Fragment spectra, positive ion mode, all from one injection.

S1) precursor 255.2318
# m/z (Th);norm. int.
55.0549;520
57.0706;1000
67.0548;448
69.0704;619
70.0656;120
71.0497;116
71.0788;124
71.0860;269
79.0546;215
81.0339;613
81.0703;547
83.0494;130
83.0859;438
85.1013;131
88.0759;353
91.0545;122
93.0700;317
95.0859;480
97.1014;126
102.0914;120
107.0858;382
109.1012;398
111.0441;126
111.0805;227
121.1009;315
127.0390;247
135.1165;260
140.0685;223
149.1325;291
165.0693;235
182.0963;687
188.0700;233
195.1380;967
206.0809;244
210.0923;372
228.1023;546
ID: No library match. No confident formula. Fragments with one fitting formula: 111.0805 C7H11O+, 109.1012 C8H13+, 97.1014 C7H13+, 95.0859 C7H11+, 85.1013 C6H13+, 83.0859 C6H11+, 83.0494 C5H7O+, 81.0703 C6H9+, 71.0860 C5H11+, 71.0497 C4H7O+, 69.0704 C5H9+, 67.0548 C5H7+. Elutes at 2.7 min.

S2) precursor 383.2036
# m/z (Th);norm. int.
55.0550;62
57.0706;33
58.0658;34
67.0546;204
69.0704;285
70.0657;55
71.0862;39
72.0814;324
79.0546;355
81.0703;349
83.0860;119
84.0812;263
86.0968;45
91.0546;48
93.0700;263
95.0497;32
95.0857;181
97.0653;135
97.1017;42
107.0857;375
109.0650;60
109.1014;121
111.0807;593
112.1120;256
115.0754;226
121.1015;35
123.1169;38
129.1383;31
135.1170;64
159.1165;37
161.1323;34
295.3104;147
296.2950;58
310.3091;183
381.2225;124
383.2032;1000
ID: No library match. No confident formula. Fragments with one fitting formula: 161.1323 C12H17+, 135.1170 C10H15+, 123.1169 C9H15+, 121.1015 C9H13+, 115.0754 C6H11O2+, 112.1120 C7H14N+, 111.0807 C7H11O+, 109.1014 C8H13+, 109.0650 C7H9O+, 107.0857 C8H11+, 97.1017 C7H13+, 97.0653 C6H9O+, 95.0857 C7H11+, 95.0497 C6H7O+, 93.0700 C7H9+, 91.0546 C7H7+, 86.0968 C5H12N+, 84.0812 C5H10N+, 83.0860 C6H11+, 81.0703 C6H9+, 79.0546 C6H7+, 72.0814 C4H10N+, 71.0862 C5H11+, 70.0657 C4H8N+, 69.0704 C5H9+, 67.0546 C5H7+, 58.0658 C3H8N+. Elutes at 2.6 min.

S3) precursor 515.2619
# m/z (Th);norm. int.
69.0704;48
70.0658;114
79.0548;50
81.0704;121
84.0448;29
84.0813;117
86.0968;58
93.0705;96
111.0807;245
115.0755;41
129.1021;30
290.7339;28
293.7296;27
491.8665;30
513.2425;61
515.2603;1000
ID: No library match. No confident formula. Fragments with one fitting formula: 129.1021 C6H13N2O+, 115.0755 C6H11O2+, 111.0807 C7H11O+, 93.0705 C7H9+, 86.0968 C5H12N+, 84.0813 C5H10N+, 84.0448 C4H6NO+, 81.0704 C6H9+, 79.0548 C6H7+, 69.0704 C5H9+. Elutes at 2.6 min.

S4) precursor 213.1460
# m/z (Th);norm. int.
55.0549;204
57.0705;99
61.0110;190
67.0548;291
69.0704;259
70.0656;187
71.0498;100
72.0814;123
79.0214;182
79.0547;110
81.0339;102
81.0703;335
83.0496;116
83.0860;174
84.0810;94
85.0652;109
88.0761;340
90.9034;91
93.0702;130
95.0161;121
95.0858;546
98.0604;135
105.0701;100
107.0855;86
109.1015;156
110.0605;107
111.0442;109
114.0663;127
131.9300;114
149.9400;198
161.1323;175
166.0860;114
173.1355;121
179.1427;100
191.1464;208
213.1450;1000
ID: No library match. Tentative formulas, best first: C8H17N6O+ 0.08. Fragments with one fitting formula: 114.0663 C4H8N3O+, 57.0705 C4H9+. Elutes at 2.6 min.

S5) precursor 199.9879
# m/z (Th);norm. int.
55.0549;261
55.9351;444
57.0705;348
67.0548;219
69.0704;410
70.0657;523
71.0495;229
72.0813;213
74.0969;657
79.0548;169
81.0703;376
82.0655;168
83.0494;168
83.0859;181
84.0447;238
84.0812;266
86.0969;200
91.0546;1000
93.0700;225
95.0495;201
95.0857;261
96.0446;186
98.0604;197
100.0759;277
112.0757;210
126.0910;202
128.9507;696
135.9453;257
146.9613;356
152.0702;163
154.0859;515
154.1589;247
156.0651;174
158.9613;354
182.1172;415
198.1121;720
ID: Probably not a sample metabolite as such: iron adduct ion, FeC5H8N2O3+. This scan alone may not settle the call. (p = 0.94). Elutes at 2.7 min.

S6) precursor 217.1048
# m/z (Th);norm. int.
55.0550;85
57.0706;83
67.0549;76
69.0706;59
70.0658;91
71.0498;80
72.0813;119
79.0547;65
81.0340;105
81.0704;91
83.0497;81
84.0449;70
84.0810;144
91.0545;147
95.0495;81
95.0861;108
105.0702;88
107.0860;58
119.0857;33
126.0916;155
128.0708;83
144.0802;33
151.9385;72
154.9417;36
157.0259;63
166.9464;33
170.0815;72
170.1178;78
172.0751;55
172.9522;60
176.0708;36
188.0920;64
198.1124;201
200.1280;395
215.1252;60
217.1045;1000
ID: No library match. No confident formula. Fragments with one fitting formula: 170.0815 C8H12NO3+, 126.0916 C7H12NO+, 119.0857 C9H11+, 107.0860 C8H11+, 105.0702 C8H9+, 91.0545 C7H7+, 84.0810 C5H10N+, 84.0449 C4H6NO+, 81.0704 C6H9+, 79.0547 C6H7+, 72.0813 C4H10N+, 70.0658 C4H8N+, 67.0549 C5H7+. Elutes at 2.7 min.

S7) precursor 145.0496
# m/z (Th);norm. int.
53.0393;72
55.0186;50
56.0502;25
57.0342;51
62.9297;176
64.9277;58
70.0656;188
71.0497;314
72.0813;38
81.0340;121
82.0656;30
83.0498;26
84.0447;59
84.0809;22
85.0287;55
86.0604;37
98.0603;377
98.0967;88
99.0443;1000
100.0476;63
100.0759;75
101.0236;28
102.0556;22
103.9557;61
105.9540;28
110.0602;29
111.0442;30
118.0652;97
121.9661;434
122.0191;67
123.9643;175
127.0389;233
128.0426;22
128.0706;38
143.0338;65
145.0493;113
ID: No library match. No confident formula. Losses from the precursor: H2O to 127.0389, CH2O2 to 99.0443, CH2O2 + H2O to 81.0340, C2H2O3 to 71.0497. Fragments with one fitting formula: 127.0389 C6H7O3+, 99.0443 C5H7O2+, 85.0287 C4H5O2+, 84.0447 C4H6NO+, 81.0340 C5H5O+, 71.0497 C4H7O+. Elutes at 2.7 min.

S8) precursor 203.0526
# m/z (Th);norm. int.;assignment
53.0397;11;
55.0553;16;
57.0710;11;
60.0451;193;
69.0709;15;
72.0817;16;
78.0469;17;
79.0552;13;
81.0339;24;
81.0708;13;
84.0448;31;
84.0816;13;
86.0967;23;
91.0546;21;
93.0706;12;
94.0414;20;
95.0495;27;C6H7O+
96.0451;14;
97.0110;70;C5H5S+
105.0699;19;
109.0108;87;C6H5S+ (C6H6O lost)
113.9641;15;
119.0860;11;
125.0056;342;C6H5OS+ (C6H6 lost)
126.0087;12;
126.0550;37;
132.9699;14;
138.0547;23;
144.0652;16;
156.1014;22;
184.1332;13;
185.0418;163;C12H9S+ (H2O lost)
186.0496;627;C12H10S+•
187.0529;76;
188.0453;15;
203.0523;1000;precursor
ID: Likely Diphenylsulfoxide, [O-][S+](c1ccccc1)c1ccccc1 (C12H10OS, [M+H]+). (p = 0.77). Elutes at 2.6 min.
Candidates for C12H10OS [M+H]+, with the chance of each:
- Diphenylsulfoxide, [O-][S+](c1ccccc1)c1ccccc1 0.77
- not listed 0.23

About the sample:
Instrument: Q Exactive Plus
Preparation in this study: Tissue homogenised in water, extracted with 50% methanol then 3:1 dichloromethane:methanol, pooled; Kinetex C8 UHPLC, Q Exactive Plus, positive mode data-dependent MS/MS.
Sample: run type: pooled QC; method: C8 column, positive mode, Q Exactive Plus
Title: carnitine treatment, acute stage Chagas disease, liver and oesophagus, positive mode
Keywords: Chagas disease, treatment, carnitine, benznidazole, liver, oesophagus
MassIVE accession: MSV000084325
